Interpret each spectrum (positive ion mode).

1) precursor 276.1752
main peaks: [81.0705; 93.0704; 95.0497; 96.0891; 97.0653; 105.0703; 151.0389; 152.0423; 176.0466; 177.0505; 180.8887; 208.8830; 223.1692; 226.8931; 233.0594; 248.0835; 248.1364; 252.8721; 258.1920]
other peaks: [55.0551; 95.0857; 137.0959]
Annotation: Best ion formula, uncertain: C20H22N+. This scan alone may not settle the call. RT 4.1 min.

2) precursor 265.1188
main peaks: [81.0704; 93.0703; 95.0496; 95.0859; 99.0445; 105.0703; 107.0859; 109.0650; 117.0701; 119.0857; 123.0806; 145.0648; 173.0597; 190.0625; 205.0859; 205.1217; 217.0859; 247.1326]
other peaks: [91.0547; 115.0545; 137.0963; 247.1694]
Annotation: Best ion formula, uncertain: C13H17N2O4+. Estimated probability 0.60. RT 4.1 min.
Assigned peaks: m/z 205.0859 C12H13O3+ | m/z 190.0625 C11H10O3+• | m/z 173.0597 C11H9O2+ | m/z 145.0648 C10H9O+ | m/z 137.0963 C9H13O+ | m/z 123.0806 C8H11O+ | m/z 119.0857 C9H11+ | m/z 117.0701 C9H9+ | m/z 115.0545 C9H7+ | m/z 109.0650 C7H9O+ | m/z 107.0859 C8H11+ | m/z 105.0703 C8H9+ | m/z 99.0445 C5H7O2+ | m/z 95.0859 C7H11+ | m/z 95.0496 C6H7O+ | m/z 93.0703 C7H9+ | m/z 91.0547 C7H7+ | m/z 81.0704 C6H9+

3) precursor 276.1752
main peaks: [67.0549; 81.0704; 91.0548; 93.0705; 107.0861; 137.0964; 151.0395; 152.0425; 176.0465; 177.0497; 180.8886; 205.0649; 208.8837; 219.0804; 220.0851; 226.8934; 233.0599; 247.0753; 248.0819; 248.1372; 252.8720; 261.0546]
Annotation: Best ion formula, uncertain: C20H22N+. This scan alone may not settle the call. RT 4.0 min.

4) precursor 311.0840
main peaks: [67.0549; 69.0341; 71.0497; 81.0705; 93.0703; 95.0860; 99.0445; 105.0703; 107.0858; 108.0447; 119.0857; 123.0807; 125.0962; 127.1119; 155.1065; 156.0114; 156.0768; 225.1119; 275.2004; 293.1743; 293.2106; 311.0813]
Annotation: [M+H]+ of C12H14N4O4S; probably Sulfadimethoxine, COc1cc(NS(=O)(=O)c2ccc(N)cc2)nc(OC)n1 or a near isomer. Likely class: Benzene and substituted derivatives. This scan alone may not settle the call. Estimated probability 0.86. RT 4.1 min.
Possible structures for C12H14N4O4S [M+H]+ (probability): 35% Sulfadimethoxine, COc1cc(NS(=O)(=O)c2ccc(N)cc2)nc(OC)n1 | 7% Sulfadoxine, COc1ncnc(NS(=O)(=O)c2ccc(N)cc2)c1OC | 5% sulphamoprine, COc1cc(OC)nc(NS(=O)(=O)c2ccc(N)cc2)n1 | 53% not listed
Assigned peaks: m/z 311.0813 C12H15N4O4S+ (precursor) | m/z 225.1119 C10H15N3O3+• | m/z 156.0768 C6H10N3O2+ | m/z 156.0114 C6H6NO2S+ | m/z 155.1065 C9H15O2+ | m/z 125.0962 C8H13O+ | m/z 123.0807 C8H11O+ | m/z 119.0857 C9H11+ | m/z 108.0447 C6H6NO+ | m/z 107.0858 C8H11+ | m/z 105.0703 C8H9+ | m/z 99.0445 C5H7O2+ | m/z 95.0860 C7H11+ | m/z 93.0703 C7H9+ | m/z 81.0705 C6H9+ | m/z 71.0497 C4H7O+ | m/z 69.0341 C4H5O+ | m/z 67.0549 C5H7+

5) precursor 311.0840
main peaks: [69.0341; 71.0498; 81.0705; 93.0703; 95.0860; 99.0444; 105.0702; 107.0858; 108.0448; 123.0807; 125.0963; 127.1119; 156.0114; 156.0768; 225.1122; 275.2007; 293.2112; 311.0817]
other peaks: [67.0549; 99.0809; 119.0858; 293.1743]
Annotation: [M+H]+ of C12H14N4O4S; probably Sulfadimethoxine, COc1cc(NS(=O)(=O)c2ccc(N)cc2)nc(OC)n1 or a near isomer. Likely class: Benzene and substituted derivatives. This scan alone may not settle the call. Estimated probability 0.86. RT 4.0 min.
Possible structures for C12H14N4O4S [M+H]+ (probability): 39% Sulfadimethoxine, COc1cc(NS(=O)(=O)c2ccc(N)cc2)nc(OC)n1 | 8% Sulfadoxine, COc1ncnc(NS(=O)(=O)c2ccc(N)cc2)c1OC | 6% sulphamoprine, COc1cc(OC)nc(NS(=O)(=O)c2ccc(N)cc2)n1 | 47% not listed
Assigned peaks: m/z 311.0817 C12H15N4O4S+ (precursor) | m/z 225.1122 C10H15N3O3+• | m/z 156.0768 C6H10N3O2+ | m/z 156.0114 C6H6NO2S+ | m/z 125.0963 C8H13O+ | m/z 123.0807 C8H11O+ | m/z 119.0858 C9H11+ | m/z 108.0448 C6H6NO+ | m/z 107.0858 C8H11+ | m/z 105.0702 C8H9+ | m/z 99.0809 C6H11O+ | m/z 99.0444 C5H7O2+ | m/z 95.0860 C7H11+ | m/z 93.0703 C7H9+ | m/z 81.0705 C6H9+ | m/z 71.0498 C4H7O+ | m/z 69.0341 C4H5O+ | m/z 67.0549 C5H7+

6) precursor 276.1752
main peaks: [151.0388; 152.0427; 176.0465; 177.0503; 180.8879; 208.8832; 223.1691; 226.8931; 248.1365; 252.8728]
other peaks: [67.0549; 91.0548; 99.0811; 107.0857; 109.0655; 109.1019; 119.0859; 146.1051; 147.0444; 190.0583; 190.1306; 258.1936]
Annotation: Best ion formula, uncertain: C20H22N+. This scan alone may not settle the call. RT 4.1 min.

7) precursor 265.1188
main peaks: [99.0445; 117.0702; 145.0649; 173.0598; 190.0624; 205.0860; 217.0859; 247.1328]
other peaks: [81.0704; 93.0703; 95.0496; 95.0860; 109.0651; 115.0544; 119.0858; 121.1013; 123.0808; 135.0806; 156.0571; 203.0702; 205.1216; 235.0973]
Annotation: Best ion formula, uncertain: C13H17N2O4+. Estimated probability 0.60. RT 4.0 min.
Assigned peaks: m/z 205.0860 C12H13O3+ | m/z 203.0702 C12H11O3+ | m/z 190.0624 C11H10O3+• | m/z 173.0598 C11H9O2+ | m/z 156.0571 C11H8O+• | m/z 145.0649 C10H9O+ | m/z 135.0806 C9H11O+ | m/z 123.0808 C8H11O+ | m/z 121.1013 C9H13+ | m/z 119.0858 C9H11+ | m/z 117.0702 C9H9+ | m/z 115.0544 C9H7+ | m/z 109.0651 C7H9O+ | m/z 99.0445 C5H7O2+ | m/z 95.0860 C7H11+ | m/z 95.0496 C6H7O+ | m/z 93.0703 C7H9+ | m/z 81.0704 C6H9+

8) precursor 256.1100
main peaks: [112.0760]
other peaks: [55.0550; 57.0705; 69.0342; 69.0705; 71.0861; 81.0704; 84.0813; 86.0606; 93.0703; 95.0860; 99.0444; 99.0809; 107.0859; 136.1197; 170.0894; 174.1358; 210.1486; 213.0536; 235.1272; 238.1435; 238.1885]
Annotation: By mass alone: 86.0606 C4H8NO+, 71.0861 C5H11+. Tentative formulas, best first: C13H19ClNO2+ (score 0.15, explains 74%). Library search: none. RT 4.1 min.

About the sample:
Source given for the study: chemicals
Acquired on: Q Exactive Plus
Setting: Glass surface
Material: phenylacetyl L-glutamine
Dose: 1 uM
Time: 45 min
Data set: Swabbing Project Massive Documents data
